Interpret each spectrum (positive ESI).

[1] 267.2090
strong (>30%): 155.0843 [C12H11+] 197.1320 [C15H17+ loss of C5H10] 267.2105 [C20H27+ precursor]
medium (5-30%): 129.0725 154.0788 156.0880 157.0997 [C12H13+] 169.1014 [C13H13+ loss of C7H14] 182.1071 183.1159 [C14H15+ loss of C6H12] 209.1307 [C16H17+ loss of C4H10] 211.1474 [C16H19+ loss of C4H8] 225.1648 [C17H21+ loss of C3H6] 252.1860
Assignment: Tentative composition C20H27+. A better scan would help confirm this. Estimated probability 0.79. It comes off at 627 s.

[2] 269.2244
strong (>30%): 119.0858 [C9H11+] 145.1005 [C11H13+] 157.1005 [C12H13+] 185.1331 [C14H17+ loss of C6H12] 213.1652 [C16H21+ loss of C4H8] 269.2249 [C20H29+ precursor]
medium (5-30%): 105.0695 [C8H9+] 142.0774 143.0840 [C11H11+] 146.1033 158.1075 170.1037 171.1172 [C13H15+ loss of C7H14] 186.1342
Assignment: Tentative composition C20H29+. A better scan would help confirm this. Estimated probability 0.83. It comes off at 662 s.

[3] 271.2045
strong (>30%): 271.2055 [C19H27O+ precursor]
medium (5-30%): 143.0838 [C11H11+] 145.1012 [C11H13+] 155.0850 [C12H11+] 157.0997 [C12H13+] 169.1008 [C13H13+] 171.1160 [C13H15+] 195.1166 197.1313 [C15H17+ loss of C4H10O]
weak (<5%): 147.0805 [C10H11O+] 156.0909 182.1055 183.1149 [C14H15+ loss of C5H12O] 185.1324 [C14H17+ loss of C5H10O]
Assignment: Likely formula C19H26O ([M+H]+, ion C19H27O+). A better scan would help confirm this. Estimated probability 0.71. It comes off at 680 s.

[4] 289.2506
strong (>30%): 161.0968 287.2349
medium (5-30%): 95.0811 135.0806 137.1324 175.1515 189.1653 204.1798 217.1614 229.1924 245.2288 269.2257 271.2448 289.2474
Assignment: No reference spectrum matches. Formula candidates: C20H33O+ (score 0.30, explains 50%). It comes off at 676 s.

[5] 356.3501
strong (>30%): 338.3396 [C22H44NO+ loss of H2O] 339.3459 356.3508 [C22H46NO2+ precursor]
medium (5-30%): 100.0744 [C5H10NO+] 197.1266 223.9575 243.2133 310.3092 [C20H40NO+ loss of C2H6O] 313.2113 314.2124 324.7176 338.2541 340.3454 342.7270
Assignment: The ion is C22H46NO2+. A better scan would help confirm this. Estimated probability 0.90. It comes off at 621 s.

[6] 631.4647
strong (>30%): 327.2285
medium (5-30%): 325.2118 326.2148 328.2309 329.2406 [C20H34NaO2+]
weak (<5%): 234.9207 330.2380 331.2211 339.1772 345.2396 563.8744 590.7465 629.4360 631.4717 [C40H64NaO4+ precursor]
Assignment: Tentative composition C40H64NaO4+. Estimated probability 0.72. It comes off at 625 s.

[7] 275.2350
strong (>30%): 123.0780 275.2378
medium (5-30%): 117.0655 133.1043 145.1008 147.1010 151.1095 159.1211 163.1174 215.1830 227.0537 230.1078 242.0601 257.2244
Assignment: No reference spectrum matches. Formula: undetermined. Losses from the precursor: H2O to 257.2244. It comes off at 692 s.

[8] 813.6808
strong (>30%): 184.0713 [C5H15NO4P+]
medium (5-30%): 124.9991 172.1142 307.7108 330.2496 439.1353 440.1342 441.0421 441.1356 447.3042 502.0271 809.5567 812.0233 813.6805 [C47H94N2O6P+ precursor]
Assignment: A weak lead: SM 42:2;O2, C47H93N2O6P, [M+H]+. A better scan would help confirm this. Estimated probability 0.64. It comes off at 683 s.

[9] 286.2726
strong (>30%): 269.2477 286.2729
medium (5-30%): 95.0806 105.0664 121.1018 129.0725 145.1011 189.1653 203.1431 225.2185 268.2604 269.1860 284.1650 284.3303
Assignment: Tentative composition C17H36NO2+. It comes off at 604 s.

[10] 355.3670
strong (>30%): 310.3089 [C20H40NO+ loss of C2H7N] 355.3672 [C22H47N2O+ precursor]
medium (5-30%): 163.0748 212.1591 265.2560 311.3097 312.3151 340.3513 353.2592 353.3506
weak (<5%): 216.9251 299.1962 309.3186 326.1536
Assignment: Tentative composition C22H47N2O+. A better scan would help confirm this. Estimated probability 0.60. It comes off at 606 s.
Structure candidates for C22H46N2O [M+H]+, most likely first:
  0.10 N-[2-(dimethylamino)ethyl]octadecanamide, CCCCCCCCCCCCCCCCCC(=O)NCCN(C)C
  0.90 other

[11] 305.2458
strong (>30%): 135.0797 [C9H11O+] 145.1013 [C11H13+] 159.1158 [C12H15+] 201.1628 [C15H21+] 269.2246 [C20H29+ loss of 2 H2O] 285.2195 286.2193 287.2361 [C20H31O+ loss of H2O] 303.2308 305.2467 [C20H33O2+ precursor]
medium (5-30%): 137.1354 161.0937 195.1727 [C13H23O+] 217.1591 [C15H21O+ loss of C5H12O]
Assignment: Tentative composition C20H33O2+. Estimated probability 0.87. It comes off at 617 s.

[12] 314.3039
strong (>30%): 314.3050 [C19H40NO2+ precursor]
medium (5-30%): 296.2939 [C19H38NO+ loss of H2O] 297.2778 [C19H37O2+ loss of NH3]
weak (<5%): 91.0552 [C7H7+] 95.0879 98.1129 125.1394 151.1512 189.0472 235.2369 253.2506 [C17H33O+ loss of C2H7NO] 271.1948 298.2841 312.3607
Assignment: Likely formula C19H39NO2 ([M+H]+, ion C19H40NO2+). Estimated probability 0.84. It comes off at 681 s.

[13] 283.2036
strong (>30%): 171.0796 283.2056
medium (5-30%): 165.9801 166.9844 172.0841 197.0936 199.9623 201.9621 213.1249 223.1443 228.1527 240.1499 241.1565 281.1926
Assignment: Tentative composition C20H27O+. A better scan would help confirm this. It comes off at 683 s.

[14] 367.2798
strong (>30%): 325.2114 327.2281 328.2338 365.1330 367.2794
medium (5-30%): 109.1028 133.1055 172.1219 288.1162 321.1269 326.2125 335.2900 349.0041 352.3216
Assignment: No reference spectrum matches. Formula: undetermined. Fragments with one fitting formula: 109.1028 C8H13+. It comes off at 616 s.

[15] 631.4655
strong (>30%): 327.2290 328.2323
medium (5-30%): 325.2140 326.2139 329.2422 [C20H34NaO2+] 331.2241
weak (<5%): 289.2458 297.2135 305.2474 315.2348 323.2037 324.2087 361.0978 629.8530
Assignment: Tentative composition C40H64NaO4+. A better scan would help confirm this. Estimated probability 0.70. It comes off at 624 s.

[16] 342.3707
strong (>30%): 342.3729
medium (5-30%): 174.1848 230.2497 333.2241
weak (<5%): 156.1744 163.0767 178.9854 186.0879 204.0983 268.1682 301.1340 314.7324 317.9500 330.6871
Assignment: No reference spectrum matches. Formula: undetermined. Fragments with one fitting formula: 174.1848 C10H24NO+, 156.1744 C10H22N+. It comes off at 603 s.

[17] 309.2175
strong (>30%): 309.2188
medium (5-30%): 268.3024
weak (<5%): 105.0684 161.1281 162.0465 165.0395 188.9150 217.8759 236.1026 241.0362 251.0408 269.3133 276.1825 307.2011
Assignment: The ion is C20H30NaO+. This ion alone may not settle the call. It comes off at 706 s.

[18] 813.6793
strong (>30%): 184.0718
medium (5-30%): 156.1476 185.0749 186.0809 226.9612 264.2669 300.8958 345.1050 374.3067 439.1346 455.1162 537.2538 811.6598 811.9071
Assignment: Tentative composition C47H94N2O6P+. A better scan would help confirm this. It comes off at 669 s.

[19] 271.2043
strong (>30%): 271.2056 [C19H27O+ precursor]
medium (5-30%): 142.0763 145.0982 154.0772 155.0847 [C12H11+] 156.0903 169.1007 [C13H13+] 170.1037 269.2247
weak (<5%): 143.0850 [C11H11+] 157.1008 [C12H13+] 161.0937 168.0899 185.1326 [C14H17+ loss of C5H10O]
Assignment: Tentative composition C19H27O+. A better scan would help confirm this. Estimated probability 0.76. It comes off at 678 s.

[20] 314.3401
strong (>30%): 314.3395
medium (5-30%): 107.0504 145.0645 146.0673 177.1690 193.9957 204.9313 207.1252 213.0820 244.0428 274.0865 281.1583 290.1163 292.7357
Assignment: Tentative composition C20H44NO+. A better scan would help confirm this. It comes off at 612 s.

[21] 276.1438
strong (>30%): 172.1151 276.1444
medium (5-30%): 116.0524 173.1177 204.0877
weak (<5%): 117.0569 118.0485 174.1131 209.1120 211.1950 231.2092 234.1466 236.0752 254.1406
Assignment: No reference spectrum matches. Formula candidates: C16H22NOS+ (score 0.22, explains 47%). It comes off at 612 s.

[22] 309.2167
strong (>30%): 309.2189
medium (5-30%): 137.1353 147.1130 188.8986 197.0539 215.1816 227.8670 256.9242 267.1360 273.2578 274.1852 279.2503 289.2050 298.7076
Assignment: Tentative composition C20H30NaO+. This ion alone may not settle the call. It comes off at 699 s.

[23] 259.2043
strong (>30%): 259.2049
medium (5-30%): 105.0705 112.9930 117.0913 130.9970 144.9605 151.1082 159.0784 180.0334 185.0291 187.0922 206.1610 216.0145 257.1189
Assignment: Tentative composition C16H28NaO+. This ion alone may not settle the call. It comes off at 700 s.

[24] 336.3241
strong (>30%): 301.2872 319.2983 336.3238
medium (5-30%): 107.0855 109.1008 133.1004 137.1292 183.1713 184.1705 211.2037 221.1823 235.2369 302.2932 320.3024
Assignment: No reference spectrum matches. Formula candidates: C22H42NO+ (score 0.34, explains 72%); C20H43NNaO+ (score 0.16, explains 87%). Losses from the precursor: H2O + NH3 to 301.2872. It comes off at 635 s.

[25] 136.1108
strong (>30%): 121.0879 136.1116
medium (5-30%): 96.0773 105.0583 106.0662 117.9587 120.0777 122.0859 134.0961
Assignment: The ion is C9H14N+. It comes off at 682 s.

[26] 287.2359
strong (>30%): 135.0806 [C9H11O+] 287.2362 [C20H31O+ precursor]
medium (5-30%): 117.0696 [C9H9+] 121.0642 [C8H9O+] 136.0833
weak (<5%): 91.0545 105.0691 107.0856 [C8H11+] 115.0539 [C9H7+] 123.1154 149.0951 156.1369 187.1461 271.2390
Assignment: Likely formula C20H30O ([M+H]+, ion C20H31O+). Estimated probability 0.86. It comes off at 704 s.

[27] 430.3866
strong (>30%): 311.2937 [C20H39O2+] 312.2953 430.3880 [C25H52NO4+ precursor]
medium (5-30%): 158.9681 163.1150 172.1142 183.1149 312.7071 353.1772 363.1923 377.3031 381.1905 407.2074 421.8295
Assignment: Tentative composition C25H52NO4+. A better scan would help confirm this. Estimated probability 0.69. It comes off at 633 s.

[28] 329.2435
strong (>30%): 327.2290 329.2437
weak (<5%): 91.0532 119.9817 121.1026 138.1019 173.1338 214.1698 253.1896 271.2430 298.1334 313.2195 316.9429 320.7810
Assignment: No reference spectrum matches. Formula candidates: C17H33N2O4+ (score 0.12, explains 52%). Fragments with one fitting formula: 121.1026 C9H13+. It comes off at 648 s.

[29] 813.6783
strong (>30%): 184.0717 [C5H15NO4P+]
medium (5-30%): 104.1098 184.0343 185.0783 226.2179 [C14H28NO+] 242.0324 250.1557 286.0685 313.1388 323.2670 426.8597 439.1335 444.1194 810.9723
Assignment: Tentative composition C47H94N2O6P+. A better scan would help confirm this. Estimated probability 0.68. It comes off at 659 s.

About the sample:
Sample origin: Actinomyces meyeri
Instrument: maXis
Material: biofilm extract
Project: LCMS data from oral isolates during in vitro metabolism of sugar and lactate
Tags: oral bacteria
